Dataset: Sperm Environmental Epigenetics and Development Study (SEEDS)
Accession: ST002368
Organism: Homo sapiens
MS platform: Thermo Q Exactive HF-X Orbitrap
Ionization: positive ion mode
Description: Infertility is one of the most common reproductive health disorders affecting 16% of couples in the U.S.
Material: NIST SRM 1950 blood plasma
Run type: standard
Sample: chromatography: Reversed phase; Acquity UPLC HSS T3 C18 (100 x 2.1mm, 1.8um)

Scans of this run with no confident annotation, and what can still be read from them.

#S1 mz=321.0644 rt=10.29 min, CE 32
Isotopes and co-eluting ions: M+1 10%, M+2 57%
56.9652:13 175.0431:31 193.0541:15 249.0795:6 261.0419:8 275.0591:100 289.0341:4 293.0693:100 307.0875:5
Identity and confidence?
Probably not a sample metabolite as such: calcium adduct ion, CaC14H17O6+. Estimated probability 0.68.

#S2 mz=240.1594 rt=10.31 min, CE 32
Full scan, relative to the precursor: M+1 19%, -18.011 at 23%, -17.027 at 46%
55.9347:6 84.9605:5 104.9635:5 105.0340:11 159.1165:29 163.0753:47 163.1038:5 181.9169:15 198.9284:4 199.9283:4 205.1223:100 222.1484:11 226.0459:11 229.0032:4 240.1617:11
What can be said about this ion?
Ion formula probably C13H22NO3+. This scan alone may not settle the call. Estimated probability 0.74.
Peaks: 105.0340: C7H5O+ | 159.1165: C12H15+ | 163.0753: C10H11O2+ | 205.1223: C13H17O2+ | 222.1484: C13H20NO2+ | 240.1617: C13H22NO3+ (precursor)

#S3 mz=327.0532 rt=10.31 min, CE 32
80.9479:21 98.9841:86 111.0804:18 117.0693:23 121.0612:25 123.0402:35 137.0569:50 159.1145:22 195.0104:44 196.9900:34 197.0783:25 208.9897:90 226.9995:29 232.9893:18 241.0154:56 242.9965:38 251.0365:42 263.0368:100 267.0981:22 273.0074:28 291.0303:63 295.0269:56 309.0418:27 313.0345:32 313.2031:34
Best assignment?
Losses from the precursor: CH4O to 295.0269, CH2O2 + H2O to 263.0368, C5H8O4 to 195.0104. Small ions: 111.0804 C7H11O+. The spectrum may be mixed.

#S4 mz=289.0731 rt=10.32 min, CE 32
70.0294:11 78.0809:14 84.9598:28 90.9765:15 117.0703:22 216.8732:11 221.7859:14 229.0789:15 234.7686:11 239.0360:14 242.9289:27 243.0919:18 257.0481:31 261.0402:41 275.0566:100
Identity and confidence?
Losses from the precursor: CH4O to 257.0481. Small ions: 117.0703 C9H9+. The spectrum may be mixed.

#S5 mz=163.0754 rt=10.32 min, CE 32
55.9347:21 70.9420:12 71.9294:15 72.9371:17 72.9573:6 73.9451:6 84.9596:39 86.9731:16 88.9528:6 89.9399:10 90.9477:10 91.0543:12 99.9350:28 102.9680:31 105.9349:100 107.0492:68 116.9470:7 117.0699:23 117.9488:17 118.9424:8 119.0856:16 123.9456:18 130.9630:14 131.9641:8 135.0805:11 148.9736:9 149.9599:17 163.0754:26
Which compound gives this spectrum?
Ion formula C10H11O2+; adduct and structure open. Possibly formed in the source. Some main peaks are unassigned, so the spectrum may be mixed. The spectrum may be mixed.

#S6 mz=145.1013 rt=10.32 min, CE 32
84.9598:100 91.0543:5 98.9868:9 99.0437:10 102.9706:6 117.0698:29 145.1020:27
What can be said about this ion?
Ion formula C11H13+; adduct and structure open. Possibly formed in the source. Some main peaks are unassigned, so the spectrum may be mixed. The spectrum may be mixed.

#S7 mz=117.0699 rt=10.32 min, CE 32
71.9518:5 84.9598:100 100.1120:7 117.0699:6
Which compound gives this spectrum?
Ion formula C9H9+; adduct and structure open. Possibly formed in the source. Some main peaks are unassigned, so the spectrum may be mixed. The spectrum may be mixed.

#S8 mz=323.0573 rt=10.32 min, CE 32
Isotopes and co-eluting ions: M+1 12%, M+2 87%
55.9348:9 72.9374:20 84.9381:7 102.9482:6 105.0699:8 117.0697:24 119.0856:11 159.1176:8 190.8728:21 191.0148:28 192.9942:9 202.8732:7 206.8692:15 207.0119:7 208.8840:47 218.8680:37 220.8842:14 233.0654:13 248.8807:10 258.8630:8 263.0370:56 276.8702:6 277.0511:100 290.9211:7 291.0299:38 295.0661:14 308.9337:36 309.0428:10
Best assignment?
Losses from the precursor: CH2O2 to 277.0511, C2H4O2 to 263.0370, C5H8O4 to 191.0148. Small ions: 119.0856 C9H11+, 117.0697 C9H9+, 105.0699 C8H9+.

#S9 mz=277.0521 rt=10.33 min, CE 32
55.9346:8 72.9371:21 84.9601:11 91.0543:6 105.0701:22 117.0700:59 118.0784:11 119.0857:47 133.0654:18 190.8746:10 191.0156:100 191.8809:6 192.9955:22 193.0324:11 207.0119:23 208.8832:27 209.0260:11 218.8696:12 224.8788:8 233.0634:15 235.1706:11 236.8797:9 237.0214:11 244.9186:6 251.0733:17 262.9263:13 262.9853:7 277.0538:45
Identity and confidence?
Small ions: 119.0857 C9H11+, 117.0700 C9H9+, 105.0701 C8H9+, 91.0543 C7H7+. Tentative formulas, best first: C8H14N4O3PS+ (score 0.21, explains 62%). The spectrum may be mixed.

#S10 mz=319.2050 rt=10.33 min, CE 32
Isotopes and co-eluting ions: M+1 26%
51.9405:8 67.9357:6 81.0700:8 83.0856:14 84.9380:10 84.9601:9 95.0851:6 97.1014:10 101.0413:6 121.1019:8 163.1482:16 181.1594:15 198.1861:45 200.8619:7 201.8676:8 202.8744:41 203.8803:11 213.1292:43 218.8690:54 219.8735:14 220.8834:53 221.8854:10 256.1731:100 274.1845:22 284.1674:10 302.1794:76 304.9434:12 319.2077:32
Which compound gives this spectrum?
Losses from the precursor: NH3 to 302.1794, CH3NO to 274.1845. Small ions: 163.1482 C12H19+, 121.1019 C9H13+, 97.1014 C7H13+, 95.0851 C7H11+, 83.0856 C6H11+, 81.0700 C6H9+.

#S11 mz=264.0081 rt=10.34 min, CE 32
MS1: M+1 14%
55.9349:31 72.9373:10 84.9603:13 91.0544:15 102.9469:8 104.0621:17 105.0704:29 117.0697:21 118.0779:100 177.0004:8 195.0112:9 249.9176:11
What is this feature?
Unassigned.

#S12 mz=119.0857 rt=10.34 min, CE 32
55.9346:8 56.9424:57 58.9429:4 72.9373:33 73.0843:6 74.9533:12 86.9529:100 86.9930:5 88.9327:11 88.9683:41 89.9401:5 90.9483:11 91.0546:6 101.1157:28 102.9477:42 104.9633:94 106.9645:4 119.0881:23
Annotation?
Ion formula C9H11+; adduct and structure open. Possibly formed in the source. Some main peaks are unassigned, so the spectrum may be mixed. The spectrum may be mixed.

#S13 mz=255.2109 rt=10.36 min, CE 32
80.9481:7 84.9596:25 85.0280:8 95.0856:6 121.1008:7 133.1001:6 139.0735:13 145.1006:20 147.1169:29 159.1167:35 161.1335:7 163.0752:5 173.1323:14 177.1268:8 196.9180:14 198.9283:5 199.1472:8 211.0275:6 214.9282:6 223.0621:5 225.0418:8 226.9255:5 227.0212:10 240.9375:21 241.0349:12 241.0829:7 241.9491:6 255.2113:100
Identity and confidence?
Ion C19H27+, likely [M+H-2H2O]+ of C19H30O2; structure open. The spectrum may be mixed.

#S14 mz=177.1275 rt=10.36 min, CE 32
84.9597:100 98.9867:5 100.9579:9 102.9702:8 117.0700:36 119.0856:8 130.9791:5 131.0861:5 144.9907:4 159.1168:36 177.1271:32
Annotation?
Ion formula probably C12H17O+. The spectrum may be mixed.

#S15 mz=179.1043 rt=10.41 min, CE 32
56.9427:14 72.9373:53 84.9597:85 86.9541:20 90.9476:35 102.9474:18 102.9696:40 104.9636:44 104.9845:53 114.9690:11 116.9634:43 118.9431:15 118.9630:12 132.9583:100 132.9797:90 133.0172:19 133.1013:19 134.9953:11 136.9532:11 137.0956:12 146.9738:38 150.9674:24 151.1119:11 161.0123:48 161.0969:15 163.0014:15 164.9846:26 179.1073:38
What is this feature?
Ion formula probably C9H16NaO2+. Another ion of the same compound would help confirm this. Some main peaks are unassigned, so the spectrum may be mixed. The spectrum may be mixed.

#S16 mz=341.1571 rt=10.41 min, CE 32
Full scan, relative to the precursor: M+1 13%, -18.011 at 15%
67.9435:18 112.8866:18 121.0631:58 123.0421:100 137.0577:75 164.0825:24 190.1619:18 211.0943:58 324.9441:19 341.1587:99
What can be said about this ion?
Ion formula probably C15H26NaO7+. Estimated probability 0.70.
Peaks: 121.0631: C6H10NaO+ | 123.0421: C5H8NaO2+ | 137.0577: C6H10NaO2+ | 164.0825: C10H12O2+• | 211.0943: C9H16NaO4+ | 341.1587: C15H26NaO7+ (precursor)

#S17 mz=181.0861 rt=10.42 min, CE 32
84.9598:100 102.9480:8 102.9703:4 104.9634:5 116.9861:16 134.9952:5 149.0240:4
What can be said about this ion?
Ion formula probably C10H13O3+. This spectrum alone may not be enough to confirm it. Some main peaks are unassigned, so the spectrum may be mixed. The spectrum may be mixed.

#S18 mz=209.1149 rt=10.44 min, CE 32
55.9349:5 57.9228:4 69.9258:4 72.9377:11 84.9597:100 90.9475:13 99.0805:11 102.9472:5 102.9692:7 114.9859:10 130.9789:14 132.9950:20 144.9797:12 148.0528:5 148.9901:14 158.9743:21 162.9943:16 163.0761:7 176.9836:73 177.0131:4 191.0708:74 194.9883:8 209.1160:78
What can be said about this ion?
Ion formula C10H18NaO3+; adduct and structure open. Another ion of the same compound would help confirm this. Some main peaks are unassigned, so the spectrum may be mixed. The spectrum may be mixed.

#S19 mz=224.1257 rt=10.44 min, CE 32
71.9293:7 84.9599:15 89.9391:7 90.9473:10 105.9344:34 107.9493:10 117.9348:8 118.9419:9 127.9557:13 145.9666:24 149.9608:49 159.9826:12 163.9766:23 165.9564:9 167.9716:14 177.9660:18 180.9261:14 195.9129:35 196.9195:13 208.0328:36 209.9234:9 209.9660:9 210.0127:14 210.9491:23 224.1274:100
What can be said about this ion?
Ion formula C10H19NNaO3+; adduct and structure open. Another ion of the same compound would help confirm this. Some main peaks are unassigned, so the spectrum may be mixed. The spectrum may be mixed.
